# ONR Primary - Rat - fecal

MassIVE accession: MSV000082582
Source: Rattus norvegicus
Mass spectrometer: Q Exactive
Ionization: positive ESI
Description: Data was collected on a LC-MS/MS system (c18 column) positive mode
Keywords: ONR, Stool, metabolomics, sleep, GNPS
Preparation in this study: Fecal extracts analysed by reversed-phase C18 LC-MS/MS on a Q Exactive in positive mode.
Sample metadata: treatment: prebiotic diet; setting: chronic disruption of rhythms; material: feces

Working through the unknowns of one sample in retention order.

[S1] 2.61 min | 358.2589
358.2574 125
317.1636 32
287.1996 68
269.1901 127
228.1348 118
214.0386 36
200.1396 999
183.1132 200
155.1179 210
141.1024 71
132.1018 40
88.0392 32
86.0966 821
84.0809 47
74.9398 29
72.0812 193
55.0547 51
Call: Low-mass fragments fit 155.1179 C8H15N2O+, 141.1024 C7H13N2O+, 86.0966 C5H12N+, 72.0812 C4H10N+, 55.0547 C4H7+. Possible markers: 86.0966 (leucine or isoleucine immonium). No confident formula. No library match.

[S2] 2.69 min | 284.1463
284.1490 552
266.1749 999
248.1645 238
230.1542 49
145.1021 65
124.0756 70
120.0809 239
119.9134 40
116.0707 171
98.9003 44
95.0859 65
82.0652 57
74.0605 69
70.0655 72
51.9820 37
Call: Low-mass fragments fit 120.0809 C8H10N+, 116.0707 C5H10NO2+, 95.0859 C7H11+, 82.0652 C5H8N+, 74.0605 C3H8NO+, 70.0655 C4H8N+. Possible markers: 120.0809 (phenylalanine immonium). No confident formula. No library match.

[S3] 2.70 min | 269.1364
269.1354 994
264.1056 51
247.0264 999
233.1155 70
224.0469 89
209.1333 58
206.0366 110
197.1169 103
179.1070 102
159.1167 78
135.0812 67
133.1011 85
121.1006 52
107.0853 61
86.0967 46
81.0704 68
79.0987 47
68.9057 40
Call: Low-mass fragments fit 159.1167 C12H15+, 133.1011 C10H13+, 121.1006 C9H13+, 107.0853 C8H11+, 81.0704 C6H9+. No confident formula. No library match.

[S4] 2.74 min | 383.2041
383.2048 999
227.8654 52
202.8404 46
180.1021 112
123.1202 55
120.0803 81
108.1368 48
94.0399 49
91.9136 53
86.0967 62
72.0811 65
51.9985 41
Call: Tentative composition C19H28N4NaO3+. Another ion of the same compound would help confirm this. Estimated probability 0.52.
Peak formulas, by exact mass: 72.0811: C4H10N+; 86.0967: C5H12N+; 94.0399: C4H4N3+; 120.0803: C8H10N+; 180.1021: C10H14NO2+; 383.2048: precursor

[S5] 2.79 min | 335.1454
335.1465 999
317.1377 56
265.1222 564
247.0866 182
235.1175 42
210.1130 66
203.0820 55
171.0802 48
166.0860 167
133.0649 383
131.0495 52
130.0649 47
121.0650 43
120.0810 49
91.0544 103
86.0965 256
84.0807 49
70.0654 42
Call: Tentative composition C14H27N2O3S2+. This spectrum alone may not be enough to confirm it. Estimated probability 0.51.
Peak formulas, by exact mass: 70.0654: C4H8N+; 84.0807: C5H10N+; 86.0965: C5H12N+; 91.0544: C7H7+; 120.0810: C8H10N+; 121.0650: C8H9O+; 130.0649: C9H8N+; 131.0495: C9H7O+; 133.0649: C9H9O+; 166.0860: C9H12NO2+; 171.0802: C12H11O+; 210.1130: C11H16NO3+; 335.1465: precursor
Chance of each structure for C14H26N2O3S2 [M+H]+: 28% Lipoyllysine, NC(CCCCNC(=O)CCCCC1CCSS1)C(=O)O; 72% something else

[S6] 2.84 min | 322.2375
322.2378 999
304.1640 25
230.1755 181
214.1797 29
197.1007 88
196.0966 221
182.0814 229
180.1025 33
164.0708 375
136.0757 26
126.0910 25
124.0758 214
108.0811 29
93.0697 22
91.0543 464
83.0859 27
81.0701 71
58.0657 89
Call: Ion C19H32NO3+, likely [M]+ of C19H32NO3; structure open. Estimated probability 0.72.
Peak formulas, by exact mass: 58.0657: C3H8N+; 81.0701: C6H9+; 83.0859: C6H11+; 91.0543: C7H7+; 93.0697: C7H9+; 108.0811: C7H10N+; 124.0758: C7H10NO+; 126.0910: C7H12NO+; 136.0757: C8H10NO+; 164.0708: C9H10NO2+; 180.1025: C10H14NO2+; 182.0814: C9H12NO3+; 196.0966: C10H14NO3+; 214.1797: C12H24NO2+; 230.1755: C12H24NO3+ (loss of C7H8); 322.2378: precursor
Chance of each structure for C19H32NO3 [M]+: 20% C[N+](C)(CCCCCCCCC(O)C(=O)O)Cc1ccccc1 (in silico); 80% something else

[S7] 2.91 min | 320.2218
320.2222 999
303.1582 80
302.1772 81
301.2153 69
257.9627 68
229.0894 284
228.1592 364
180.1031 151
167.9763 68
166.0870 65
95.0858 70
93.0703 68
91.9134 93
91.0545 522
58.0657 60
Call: Tentative composition C19H30NO3+. Estimated probability 0.90.
Peak formulas, by exact mass: 58.0657: C3H8N+; 91.0545: C7H7+; 93.0703: C7H9+; 95.0858: C7H11+; 166.0870: C9H12NO2+; 180.1031: C10H14NO2+; 228.1592: C12H22NO3+ (loss of C7H8); 320.2222: precursor

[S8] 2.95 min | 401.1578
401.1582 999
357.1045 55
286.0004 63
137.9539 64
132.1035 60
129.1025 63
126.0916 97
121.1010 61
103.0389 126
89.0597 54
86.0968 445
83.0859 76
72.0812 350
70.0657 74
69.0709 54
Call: Low-mass fragments fit 129.1025 C6H13N2O+, 126.0916 C7H12NO+, 121.1010 C9H13+, 103.0389 C4H7O3+, 89.0597 C4H9O2+, 86.0968 C5H12N+, 83.0859 C6H11+, 72.0812 C4H10N+, 70.0657 C4H8N+. Possible markers: 86.0968 (leucine or isoleucine immonium), 70.0657 (proline immonium). No confident formula. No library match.

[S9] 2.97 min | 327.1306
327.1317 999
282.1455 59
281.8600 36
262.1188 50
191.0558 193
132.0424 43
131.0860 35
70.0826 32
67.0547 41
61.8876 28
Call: Ion C16H20N2NaO4+, likely [M+Na]+ of C16H20N2O4; structure open. Another ion of the same compound would help confirm this. Estimated probability 0.78.
Peak formulas, by exact mass: 67.0547: C5H7+; 131.0860: C10H11+; 132.0424: C6H7NNaO+; 191.0558: C8H10NNaO3+•; 327.1317: precursor

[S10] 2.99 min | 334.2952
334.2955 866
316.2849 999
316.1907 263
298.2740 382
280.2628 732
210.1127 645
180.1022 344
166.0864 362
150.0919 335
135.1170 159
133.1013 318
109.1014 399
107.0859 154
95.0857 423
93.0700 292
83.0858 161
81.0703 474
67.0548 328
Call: Tentative composition C18H40NO4+. Estimated probability 0.70.
Peak formulas, by exact mass: 67.0548: C5H7+; 81.0703: C6H9+; 83.0858: C6H11+; 93.0700: C7H9+; 95.0857: C7H11+; 107.0859: C8H11+; 109.1014: C8H13+; 133.1013: C10H13+; 135.1170: C10H15+; 280.2628: C18H34NO+ (loss of 3 H2O); 298.2740: C18H36NO2+ (loss of 2 H2O); 316.2849: C18H38NO3+ (loss of H2O); 334.2955: precursor

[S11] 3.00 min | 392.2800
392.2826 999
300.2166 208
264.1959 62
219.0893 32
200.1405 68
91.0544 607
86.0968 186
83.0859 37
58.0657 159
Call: Ranked ion formulas (unconfirmed): C23H38NO4+ (100% of fragment height). Assuming C23H38NO4+: fragments: 300.2166 C16H30NO4+, 264.1959 C16H26NO2+, 91.0544 C7H7+, 86.0968 C5H12N+, 83.0859 C6H11+, 58.0657 C3H8N+. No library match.

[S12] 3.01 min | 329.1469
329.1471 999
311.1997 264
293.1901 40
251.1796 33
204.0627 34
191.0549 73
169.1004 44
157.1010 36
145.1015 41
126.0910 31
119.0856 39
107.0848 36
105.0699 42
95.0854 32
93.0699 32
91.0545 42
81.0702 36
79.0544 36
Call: Tentative composition C16H22N2NaO4+. A better scan would help confirm this. Estimated probability 0.89.
Peak formulas, by exact mass: 79.0544: C6H7+; 81.0702: C6H9+; 91.0545: C7H7+; 93.0699: C7H9+; 95.0854: C7H11+; 105.0699: C8H9+; 107.0848: C8H11+; 119.0856: C9H11+; 126.0910: C7H12NO+; 145.1015: C11H13+; 157.1010: C12H13+; 169.1004: C13H13+; 191.0549: C8H10NNaO3+•; 204.0627: C9H11NNaO3+; 329.1471: precursor
Chance of each structure for C16H22N2O4 [M+Na]+: 11% inproquone, CCCOC1=C(N2CC2)C(=O)C(OCCC)=C(N2CC2)C1=O; 3% COc1ccc(CC2NC(=O)C(CC(C)C)NC2=O)cc1O; 86% something else

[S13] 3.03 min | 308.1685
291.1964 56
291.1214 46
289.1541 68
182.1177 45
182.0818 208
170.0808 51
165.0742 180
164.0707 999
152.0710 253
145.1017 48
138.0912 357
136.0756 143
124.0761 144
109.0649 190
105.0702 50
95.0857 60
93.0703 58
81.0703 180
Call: Low-mass fragments fit 152.0710 C8H10NO2+, 124.0761 C7H10NO+, 109.0649 C7H9O+, 95.0857 C7H11+, 93.0703 C7H9+, 81.0703 C6H9+. Ranked ion formulas (unconfirmed): C17H26NO2S+ (71% of fragment height). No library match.

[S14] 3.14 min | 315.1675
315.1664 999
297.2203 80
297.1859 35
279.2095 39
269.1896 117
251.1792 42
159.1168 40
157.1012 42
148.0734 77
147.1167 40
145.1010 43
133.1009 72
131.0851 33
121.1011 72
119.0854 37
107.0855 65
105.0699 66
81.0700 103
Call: Ion formula C16H24N2NaO3+; adduct and structure open. Another ion of the same compound would help confirm this. Estimated probability 0.92.
Peak formulas, by exact mass: 81.0700: C6H9+; 105.0699: C8H9+; 107.0855: C8H11+; 119.0854: C9H11+; 121.1011: C9H13+; 131.0851: C10H11+; 133.1009: C10H13+; 145.1010: C11H13+; 147.1167: C11H15+; 148.0734: C7H11NNaO+; 157.1012: C12H13+; 159.1168: C12H15+; 315.1664: precursor

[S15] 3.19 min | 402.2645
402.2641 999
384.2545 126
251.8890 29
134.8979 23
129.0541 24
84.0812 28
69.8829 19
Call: Neutral losses: H2O to 384.2545. Ranked ion formulas (unconfirmed): C24H36NO4+ (60% of fragment height). The first would be C24H35NO4 as [M+H]+. Assuming C24H36NO4+: fragment formulas: 384.2545 C24H34NO3+, 129.0541 C6H9O3+, 84.0812 C5H10N+. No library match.

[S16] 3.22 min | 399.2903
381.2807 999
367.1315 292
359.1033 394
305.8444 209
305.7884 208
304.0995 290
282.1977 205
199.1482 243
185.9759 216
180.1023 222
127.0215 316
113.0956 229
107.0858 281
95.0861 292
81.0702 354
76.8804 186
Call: Ion formula C26H39O3+; adduct and structure open. A better scan would help confirm this. Estimated probability 0.95.
Peak formulas, by exact mass: 81.0702: C6H9+; 95.0861: C7H11+; 107.0858: C8H11+; 113.0956: C7H13O+; 199.1482: C15H19+; 282.1977: C20H26O+•; 381.2807: C26H37O2+ (loss of H2O)

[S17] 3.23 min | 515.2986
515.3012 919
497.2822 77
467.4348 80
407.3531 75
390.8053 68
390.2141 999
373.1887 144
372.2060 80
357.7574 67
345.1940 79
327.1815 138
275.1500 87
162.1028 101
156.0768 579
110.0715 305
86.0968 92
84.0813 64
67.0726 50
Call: Low-mass fragments fit 162.1028 C9H12N3+, 156.0768 C6H10N3O2+, 110.0715 C5H8N3+, 86.0968 C5H12N+, 84.0813 C5H10N+. Possible markers: 110.0715 (histidine immonium). No confident formula. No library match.

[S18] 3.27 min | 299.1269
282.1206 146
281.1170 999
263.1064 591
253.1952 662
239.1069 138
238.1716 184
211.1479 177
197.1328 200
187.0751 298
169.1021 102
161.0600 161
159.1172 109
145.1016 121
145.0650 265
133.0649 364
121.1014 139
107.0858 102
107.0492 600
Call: [M+H]+ of C18H18O4; best candidate, uncertain: Enterolactone, O=C1OCC(Cc2cccc(O)c2)C1Cc1cccc(O)c1. Likely class: Furanoid lignans. Estimated probability 0.62.
Peak formulas, by exact mass: 107.0492: C7H7O+; 107.0858: C8H11+; 121.1014: C9H13+; 133.0649: C9H9O+; 145.0650: C10H9O+; 145.1016: C11H13+; 159.1172: C12H15+; 161.0600: C10H9O2+; 169.1021: C13H13+; 187.0751: C12H11O2+; 197.1328: C15H17+; 211.1479: C16H19+ (loss of C2O4); 239.1069: C16H15O2+ (loss of C2H4O2); 263.1064: C18H15O2+ (loss of 2 H2O); 281.1170: C18H17O3+ (loss of H2O)
Chance of each structure for C18H18O4 [M+H]+: 62% Enterolactone, O=C1OCC(Cc2cccc(O)c2)C1Cc1cccc(O)c1; 3% 4,5-bis[(3-hydroxyphenyl)methyl]oxolan-3-one, O=C1COC(Cc2cccc(O)c2)C1Cc1cccc(O)c1; 35% something else

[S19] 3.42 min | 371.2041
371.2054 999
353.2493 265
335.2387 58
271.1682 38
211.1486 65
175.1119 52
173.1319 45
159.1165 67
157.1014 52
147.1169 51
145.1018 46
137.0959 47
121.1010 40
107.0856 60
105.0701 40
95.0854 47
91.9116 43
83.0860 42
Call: Low-mass fragments fit 173.1319 C13H17+, 159.1165 C12H15+, 157.1014 C12H13+, 147.1169 C11H15+, 145.1018 C11H13+, 121.1010 C9H13+, 107.0856 C8H11+, 105.0701 C8H9+, 95.0854 C7H11+, 83.0860 C6H11+. No confident formula. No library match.

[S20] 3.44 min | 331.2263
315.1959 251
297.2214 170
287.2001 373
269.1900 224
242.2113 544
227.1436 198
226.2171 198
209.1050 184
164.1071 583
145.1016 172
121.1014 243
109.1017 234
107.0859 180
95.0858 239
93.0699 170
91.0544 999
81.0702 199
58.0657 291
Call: Ion C21H31O3+, likely [M+H]+ of C21H30O3; structure open. Estimated probability 0.74.
Peak formulas, by exact mass: 81.0702: C6H9+; 91.0544: C7H7+; 93.0699: C7H9+; 95.0858: C7H11+; 107.0859: C8H11+; 109.1017: C8H13+; 121.1014: C9H13+; 145.1016: C11H13+; 227.1436: C16H19O+; 269.1900: C19H25O+ (loss of C2H6O2); 287.2001: C19H27O2+ (loss of C2H4O); 315.1959: C20H27O3+ (loss of CH4)

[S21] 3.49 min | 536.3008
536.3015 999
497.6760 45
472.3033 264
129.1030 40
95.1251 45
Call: Ion C27H47NNaO6S+, likely [M+Na]+ of C27H47NO6S; structure open. Likely class: Steroids and steroid derivatives. Another ion of the same compound would help confirm this. Estimated probability 0.88.
Peak formulas, by exact mass: 472.3033: C26H43NNaO5+ (loss of CH4OS); 536.3015: precursor

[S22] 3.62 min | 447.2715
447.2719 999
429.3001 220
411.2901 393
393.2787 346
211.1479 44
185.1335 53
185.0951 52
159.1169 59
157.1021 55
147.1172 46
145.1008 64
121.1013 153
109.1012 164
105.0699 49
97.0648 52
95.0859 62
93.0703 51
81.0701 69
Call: Tentative composition C24H40NaO6+. A better scan would help confirm this.

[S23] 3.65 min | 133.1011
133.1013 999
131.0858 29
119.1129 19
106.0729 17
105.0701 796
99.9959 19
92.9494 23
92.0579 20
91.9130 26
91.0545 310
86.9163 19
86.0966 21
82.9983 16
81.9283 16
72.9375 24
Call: Ion C10H13+, likely [M+H-H2O]+ of C10H14O; structure open. A better scan would help confirm this. Estimated probability 0.80.
Peak formulas, by exact mass: 91.0545: C7H7+ (loss of C3H6); 105.0701: C8H9+ (loss of C2H4); 133.1013: precursor

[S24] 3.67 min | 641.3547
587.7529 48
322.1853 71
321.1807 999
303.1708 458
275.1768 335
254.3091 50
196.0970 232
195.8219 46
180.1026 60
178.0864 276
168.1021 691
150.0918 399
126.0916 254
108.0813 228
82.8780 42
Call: Tentative composition C34H49N4O8+. Another ion of the same compound would help confirm this. Estimated probability 0.70.
Peak formulas, by exact mass: 108.0813: C7H10N+; 126.0916: C7H12NO+; 150.0918: C9H12NO+; 168.1021: C9H14NO2+; 178.0864: C10H12NO2+; 180.1026: C10H14NO2+; 196.0970: C10H14NO3+; 275.1768: C16H23N2O2+; 303.1708: C17H23N2O3+; 321.1807: C17H25N2O4+

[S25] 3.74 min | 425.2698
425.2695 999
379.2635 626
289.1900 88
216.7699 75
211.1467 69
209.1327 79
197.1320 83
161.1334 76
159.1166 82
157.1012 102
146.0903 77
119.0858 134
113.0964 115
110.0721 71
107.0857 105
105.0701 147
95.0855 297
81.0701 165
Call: Tentative composition C27H37O4+. A better scan would help confirm this. Estimated probability 0.89.
Peak formulas, by exact mass: 81.0701: C6H9+; 95.0855: C7H11+; 105.0701: C8H9+; 107.0857: C8H11+; 113.0964: C7H13O+; 119.0858: C9H11+; 157.1012: C12H13+; 159.1166: C12H15+; 161.1334: C12H17+; 197.1320: C15H17+; 209.1327: C16H17+; 379.2635: C26H35O2+ (loss of CH2O2); 425.2695: precursor
